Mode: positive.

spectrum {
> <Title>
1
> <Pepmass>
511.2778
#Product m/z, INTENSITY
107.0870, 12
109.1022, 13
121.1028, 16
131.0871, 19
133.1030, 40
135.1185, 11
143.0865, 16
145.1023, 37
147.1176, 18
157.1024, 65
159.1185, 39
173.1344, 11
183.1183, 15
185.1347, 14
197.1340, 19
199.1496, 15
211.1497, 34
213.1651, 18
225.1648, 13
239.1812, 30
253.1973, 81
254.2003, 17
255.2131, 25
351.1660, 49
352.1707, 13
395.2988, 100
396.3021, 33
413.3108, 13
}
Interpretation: Ion C27H43O7S+, likely [M+H]+ of C27H42O7S; structure open. Class: Steroids and steroid derivatives. Retention time: 4.5 min.
Assigned peaks: 413.3108 = C27H41O3+; 395.2988 = C24H43O2S+; 351.1660 = C19H27O4S+; 225.1648 = C17H21+; 213.1651 = C16H21+; 211.1497 = C16H19+; 199.1496 = C15H19+; 197.1340 = C15H17+; 183.1183 = C14H15+; 159.1185 = C12H15+; 157.1024 = C12H13+; 147.1176 = C11H15+; 145.1023 = C11H13+; 143.0865 = C11H11+; 135.1185 = C10H15+; 133.1030 = C10H13+; 131.0871 = C10H11+; 121.1028 = C9H13+; 109.1022 = C8H13+; 107.0870 = C8H11+

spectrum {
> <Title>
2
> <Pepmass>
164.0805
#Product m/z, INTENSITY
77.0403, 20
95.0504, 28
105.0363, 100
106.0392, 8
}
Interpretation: Composition C10H11O2+; not identified further. What was isolated is the M+1 isotope of that ion. Retention time: 4.5 min.

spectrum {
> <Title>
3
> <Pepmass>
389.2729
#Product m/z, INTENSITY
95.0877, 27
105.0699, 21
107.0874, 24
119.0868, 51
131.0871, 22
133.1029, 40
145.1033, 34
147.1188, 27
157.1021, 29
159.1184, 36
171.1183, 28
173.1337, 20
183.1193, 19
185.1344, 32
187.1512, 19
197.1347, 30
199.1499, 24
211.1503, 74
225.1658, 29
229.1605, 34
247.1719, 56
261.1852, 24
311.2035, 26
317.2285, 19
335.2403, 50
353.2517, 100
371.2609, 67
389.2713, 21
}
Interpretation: [M+H-2H2O]+ of C24H40O6; probably CC(CCC(=O)O)C1CCC2C3C(O)C(O)C4CC(O)CCC4(C)C3CC(O)C12C or a near isomer. Class: Steroids and steroid derivatives. Retention time: 4.6 min.
Assigned peaks: 389.2713 = C24H37O4+ precursor; 371.2609 = C24H35O3+; 353.2517 = C24H33O2+; 335.2403 = C24H31O+; 317.2285 = C24H29+; 311.2035 = C21H27O2+; 261.1852 = C17H25O2+; 247.1719 = C16H23O2+; 229.1605 = C16H21O+; 225.1658 = C17H21+; 211.1503 = C16H19+; 199.1499 = C15H19+; 197.1347 = C15H17+; 185.1344 = C14H17+; 183.1193 = C14H15+; 173.1337 = C13H17+; 171.1183 = C13H15+; 159.1184 = C12H15+; 157.1021 = C12H13+; 147.1188 = C11H15+; 145.1033 = C11H13+; 133.1029 = C10H13+; 131.0871 = C10H11+; 119.0868 = C9H11+; 107.0874 = C8H11+; 105.0699 = C8H9+; 95.0877 = C7H11+
Chance of each structure: 3beta,7alpha,12alpha-Trihydroxychol-5-en-24-oic Acid, CC(CCC(=O)O)C1CCC2C3C(O)C=C4CC(O)CCC4(C)C3CC(O)C12C as [M+H-H2O]+ (11%); CC(CCC(=O)O)C1CCC2C3C(O)C(O)C4CC(O)CCC4(C)C3CC(O)C12C as [M+H-2H2O]+ (5%); CC(CCC(=O)O)C1CCC2C3C(=O)C(O)C4CC(O)CCC4(C)C3CCC12C as [M+H-H2O]+ (4%); other (80%)

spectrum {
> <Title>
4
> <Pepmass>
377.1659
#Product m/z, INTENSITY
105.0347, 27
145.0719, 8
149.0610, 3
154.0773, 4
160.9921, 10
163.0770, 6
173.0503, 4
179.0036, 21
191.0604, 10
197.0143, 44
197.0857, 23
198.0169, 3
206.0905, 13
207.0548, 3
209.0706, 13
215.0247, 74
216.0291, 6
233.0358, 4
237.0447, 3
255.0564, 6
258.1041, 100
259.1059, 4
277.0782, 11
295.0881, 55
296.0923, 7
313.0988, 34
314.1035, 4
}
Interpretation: Formula candidates: C18H25N4O3S+ (score 0.13, explains 94%). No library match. Retention time: 4.6 min.

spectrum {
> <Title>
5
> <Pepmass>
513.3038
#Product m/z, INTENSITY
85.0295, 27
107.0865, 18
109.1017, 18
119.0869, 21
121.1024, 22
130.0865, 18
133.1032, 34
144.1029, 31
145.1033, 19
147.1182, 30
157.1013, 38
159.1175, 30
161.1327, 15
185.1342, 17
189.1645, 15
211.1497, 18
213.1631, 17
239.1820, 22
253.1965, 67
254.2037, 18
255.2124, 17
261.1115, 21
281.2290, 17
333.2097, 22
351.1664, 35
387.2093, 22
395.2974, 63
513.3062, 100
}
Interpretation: Fragments with one fitting formula: 121.1024 C9H13+, 107.0865 C8H11+, 85.0295 C4H5O2+. Formula candidates: C22H45N2O11+ (score 0.12, explains 100%). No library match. Retention time: 4.7 min.

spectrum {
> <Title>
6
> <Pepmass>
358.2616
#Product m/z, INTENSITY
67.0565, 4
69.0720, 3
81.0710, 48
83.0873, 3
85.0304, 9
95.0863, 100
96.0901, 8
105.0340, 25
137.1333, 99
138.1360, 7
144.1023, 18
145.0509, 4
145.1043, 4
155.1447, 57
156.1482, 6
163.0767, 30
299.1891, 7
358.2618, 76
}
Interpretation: Ion C19H36NO5+, likely [M+H]+ of C19H35NO5; structure open. Retention time: 4.7 min.
Assigned peaks: 358.2618 = C19H36NO5+ precursor; 299.1891 = C16H27O5+; 163.0767 = C10H11O2+; 155.1447 = C10H19O+; 145.0509 = C6H9O4+; 144.1023 = C7H14NO2+; 137.1333 = C10H17+; 105.0340 = C7H5O+; 95.0863 = C7H11+; 85.0304 = C4H5O2+; 81.0710 = C6H9+

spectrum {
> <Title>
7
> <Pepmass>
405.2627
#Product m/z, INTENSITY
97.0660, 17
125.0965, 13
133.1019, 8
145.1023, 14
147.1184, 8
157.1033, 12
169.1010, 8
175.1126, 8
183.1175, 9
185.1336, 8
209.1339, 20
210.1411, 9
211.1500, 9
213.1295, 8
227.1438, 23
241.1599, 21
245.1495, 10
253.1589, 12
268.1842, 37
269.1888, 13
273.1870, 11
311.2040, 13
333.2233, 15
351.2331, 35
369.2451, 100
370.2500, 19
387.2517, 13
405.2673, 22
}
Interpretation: Ion C24H37O5+, likely [M+H]+ of C24H36O5; structure open. Class: Steroids and steroid derivatives. This scan alone may not settle the call. Retention time: 4.7 min.
Assigned peaks: 405.2673 = C24H37O5+ precursor; 387.2517 = C24H35O4+; 369.2451 = C24H33O3+; 351.2331 = C24H31O2+; 333.2233 = C24H29O+; 311.2040 = C21H27O2+; 273.1870 = C18H25O2+; 241.1599 = C17H21O+; 227.1438 = C16H19O+; 213.1295 = C15H17O+; 211.1500 = C16H19+; 209.1339 = C16H17+; 185.1336 = C14H17+; 183.1175 = C14H15+; 175.1126 = C12H15O+; 169.1010 = C13H13+; 157.1033 = C12H13+; 147.1184 = C11H15+; 145.1023 = C11H13+; 133.1019 = C10H13+; 125.0965 = C8H13O+; 97.0660 = C6H9O+
Chance of each structure for C24H36O5 [M+H]+: 7alpha,12alpha-dihydroxy-3-oxochol-4-en-24-oate, CC(CCC(=O)O)C1CCC2C3C(O)CC4=CC(=O)CCC4(C)C3CC(O)C12C (36%); 3alpha,12alpha-Dihydroxy-6-oxo-5beta-chol-7-en-24-oic Acid, CC(CCC(=O)O)C1CCC2C3=CC(=O)C4CC(O)CCC4(C)C3CC(O)C21C (13%); other (51%)

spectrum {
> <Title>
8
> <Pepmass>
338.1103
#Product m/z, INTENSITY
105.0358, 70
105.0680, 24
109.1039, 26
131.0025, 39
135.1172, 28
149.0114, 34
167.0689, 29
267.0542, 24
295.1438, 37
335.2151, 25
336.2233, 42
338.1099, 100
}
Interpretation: Ion formula probably C18H18NaO5+. What was isolated is the M+1 isotope of that ion. Retention time: 4.8 min.

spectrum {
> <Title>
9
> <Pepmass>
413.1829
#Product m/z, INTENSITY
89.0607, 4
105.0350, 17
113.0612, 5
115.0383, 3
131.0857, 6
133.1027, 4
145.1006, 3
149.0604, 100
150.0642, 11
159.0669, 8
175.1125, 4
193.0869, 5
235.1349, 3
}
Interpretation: Ion formula probably C20H29O9+. Retention time: 4.8 min.
Assigned peaks: 193.0869 = C11H13O3+; 175.1125 = C12H15O+; 159.0669 = C7H11O4+; 149.0604 = C9H9O2+; 133.1027 = C10H13+; 131.0857 = C10H11+; 113.0612 = C6H9O2+; 105.0350 = C7H5O+

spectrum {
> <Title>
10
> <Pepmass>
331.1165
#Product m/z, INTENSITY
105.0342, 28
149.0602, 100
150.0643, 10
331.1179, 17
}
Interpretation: Ion C16H20NaO6+, likely [M+Na]+ of C16H20O6; structure open. Retention time: 4.8 min.
Assigned peaks: 331.1179 = C16H20NaO6+ precursor; 149.0602 = C9H9O2+; 105.0342 = C7H5O+
Chance of each structure for C16H20O6 [M+Na]+: 2-[2-(2-prop-2-enoyloxyethoxy)ethoxy]ethyl benzoate, C=CC(=O)OCCOCCOCCOC(=O)c1ccccc1 (9%); CCOC(=O)CC1(C2(c3ccccc3)OCCO2)OCCO1 (8%); other (83%)

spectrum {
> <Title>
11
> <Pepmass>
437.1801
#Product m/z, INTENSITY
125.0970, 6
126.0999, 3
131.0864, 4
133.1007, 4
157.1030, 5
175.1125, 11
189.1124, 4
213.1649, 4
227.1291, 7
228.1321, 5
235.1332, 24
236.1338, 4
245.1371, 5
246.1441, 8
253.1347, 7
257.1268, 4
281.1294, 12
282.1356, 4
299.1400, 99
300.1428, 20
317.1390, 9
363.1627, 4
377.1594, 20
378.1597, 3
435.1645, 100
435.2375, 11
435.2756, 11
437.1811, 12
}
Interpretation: Ion formula probably C20H30NaO9+. This scan alone may not settle the call. Retention time: 4.8 min.

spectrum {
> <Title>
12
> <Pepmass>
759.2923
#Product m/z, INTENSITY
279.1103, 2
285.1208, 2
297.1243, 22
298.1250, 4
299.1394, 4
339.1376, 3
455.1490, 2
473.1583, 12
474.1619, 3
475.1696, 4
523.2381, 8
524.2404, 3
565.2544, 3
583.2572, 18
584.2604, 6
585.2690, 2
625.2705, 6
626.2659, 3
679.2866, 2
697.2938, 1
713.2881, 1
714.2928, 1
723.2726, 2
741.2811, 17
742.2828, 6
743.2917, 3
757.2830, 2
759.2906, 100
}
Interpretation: Ion C39H43N4O12+, likely [M+H]+ of C39H42N4O12; structure open. Class: Tetrapyrroles and derivatives. Retention time: 4.8 min.
Assigned peaks: 759.2906 = C39H43N4O12+ precursor; 741.2811 = C39H41N4O11+; 723.2726 = C39H39N4O10+; 713.2881 = C38H41N4O10+; 697.2938 = C38H41N4O9+; 583.2572 = C33H35N4O6+; 297.1243 = C17H17N2O3+

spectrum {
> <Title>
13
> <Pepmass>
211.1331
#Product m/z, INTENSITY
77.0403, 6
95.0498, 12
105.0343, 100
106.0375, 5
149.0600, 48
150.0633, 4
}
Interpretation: Ion C12H19O3+, likely [M+H]+ of C12H18O3; structure open. This scan alone may not settle the call. Retention time: 4.9 min.
Assigned peaks: 149.0600 = C9H9O2+; 105.0343 = C7H5O+; 95.0498 = C6H7O+; 77.0403 = C6H5+

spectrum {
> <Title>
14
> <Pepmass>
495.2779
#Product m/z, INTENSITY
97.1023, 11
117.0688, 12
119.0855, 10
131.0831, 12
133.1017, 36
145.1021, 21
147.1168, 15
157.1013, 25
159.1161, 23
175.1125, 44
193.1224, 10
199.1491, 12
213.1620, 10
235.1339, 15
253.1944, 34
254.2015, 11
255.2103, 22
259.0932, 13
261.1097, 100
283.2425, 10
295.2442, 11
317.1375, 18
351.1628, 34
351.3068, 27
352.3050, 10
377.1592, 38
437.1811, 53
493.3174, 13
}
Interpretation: Fragments with one fitting formula: 97.1023 C7H13+. No confident formula. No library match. Retention time: 4.9 min.

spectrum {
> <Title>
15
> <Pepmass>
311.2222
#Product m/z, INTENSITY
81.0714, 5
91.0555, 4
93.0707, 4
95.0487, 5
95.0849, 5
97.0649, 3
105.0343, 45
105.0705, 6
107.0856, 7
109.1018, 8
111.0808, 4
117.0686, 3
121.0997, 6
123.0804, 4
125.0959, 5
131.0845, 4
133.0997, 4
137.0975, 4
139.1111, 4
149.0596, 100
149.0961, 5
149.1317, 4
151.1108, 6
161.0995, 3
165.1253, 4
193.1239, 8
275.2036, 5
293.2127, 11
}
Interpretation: Ion C18H31O4+, likely [M+H]+ of C18H30O4; structure open. Retention time: 5.0 min.
Assigned peaks: 293.2127 = C18H29O3+; 275.2036 = C18H27O2+; 193.1239 = C12H17O2+; 151.1108 = C10H15O+; 149.1317 = C11H17+; 149.0961 = C10H13O+; 149.0596 = C9H9O2+; 137.0975 = C9H13O+; 131.0845 = C10H11+; 125.0959 = C8H13O+; 111.0808 = C7H11O+; 109.1018 = C8H13+; 107.0856 = C8H11+; 105.0705 = C8H9+; 105.0343 = C7H5O+; 95.0849 = C7H11+; 95.0487 = C6H7O+; 93.0707 = C7H9+; 81.0714 = C6H9+

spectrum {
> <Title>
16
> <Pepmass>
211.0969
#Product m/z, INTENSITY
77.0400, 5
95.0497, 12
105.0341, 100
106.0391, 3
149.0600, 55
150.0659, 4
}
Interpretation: Likely 2-(2-Hydroxyethoxy)ethyl benzoate, O=C(OCCOCCO)c1ccccc1 (C11H14O4, [M+H]+). Class: Benzene and substituted derivatives. Retention time: 5.0 min.
Assigned peaks: 149.0600 = C9H9O2+ (piece *CCOC(=O)c1ccccc1); 105.0341 = C7H5O+ benzoyl; 95.0497 = C6H7O+; 77.0400 = C6H5+ phenyl
Chance of each structure for C11H14O4 [M+H]+: 2-(2-Hydroxyethoxy)ethyl benzoate, O=C(OCCOCCO)c1ccccc1 (75%); other (25%)

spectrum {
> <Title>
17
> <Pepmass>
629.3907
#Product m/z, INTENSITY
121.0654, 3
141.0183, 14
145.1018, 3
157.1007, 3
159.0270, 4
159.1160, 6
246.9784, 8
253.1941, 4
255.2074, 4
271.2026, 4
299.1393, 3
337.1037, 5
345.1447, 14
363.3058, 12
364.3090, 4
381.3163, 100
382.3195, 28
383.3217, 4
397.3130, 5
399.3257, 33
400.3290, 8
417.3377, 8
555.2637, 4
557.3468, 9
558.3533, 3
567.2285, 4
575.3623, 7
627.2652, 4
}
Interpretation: Composition C33H57O11+; not identified further. This scan alone may not settle the call. Some main peaks are unassigned, so the spectrum may be mixed. Retention time: 5.0 min.

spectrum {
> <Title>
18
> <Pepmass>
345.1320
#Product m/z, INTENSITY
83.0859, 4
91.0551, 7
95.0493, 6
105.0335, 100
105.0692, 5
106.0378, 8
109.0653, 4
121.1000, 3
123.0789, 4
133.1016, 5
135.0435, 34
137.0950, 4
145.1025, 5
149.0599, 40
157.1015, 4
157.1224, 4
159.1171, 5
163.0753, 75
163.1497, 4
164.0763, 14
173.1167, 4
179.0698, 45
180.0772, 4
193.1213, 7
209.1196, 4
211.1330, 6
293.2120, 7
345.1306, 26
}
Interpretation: Formula candidates: C14H21N2O8+ (score 0.39, explains 89%); C17H22NaO6+ (score 0.13, explains 91%). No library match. Retention time: 5.0 min.

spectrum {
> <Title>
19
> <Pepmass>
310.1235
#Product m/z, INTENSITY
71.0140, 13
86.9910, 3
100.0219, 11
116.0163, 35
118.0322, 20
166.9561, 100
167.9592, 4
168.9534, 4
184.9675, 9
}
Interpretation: Ion formula probably C12H25NO4PS+. Retention time: 5.0 min.
Assigned peaks: 166.9561 = C3H4O4PS+; 118.0322 = C4H8NOS+; 116.0163 = C4H6NOS+; 100.0219 = C4H6NS+
Chance of each structure for C12H24NO4PS [M+H]+: CCCCOP(=O)(OCCCC)SC=CC(=O)NC (in silico) (13%); other (87%)

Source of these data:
Species: Homo sapiens
Instrument: maXis
Preparation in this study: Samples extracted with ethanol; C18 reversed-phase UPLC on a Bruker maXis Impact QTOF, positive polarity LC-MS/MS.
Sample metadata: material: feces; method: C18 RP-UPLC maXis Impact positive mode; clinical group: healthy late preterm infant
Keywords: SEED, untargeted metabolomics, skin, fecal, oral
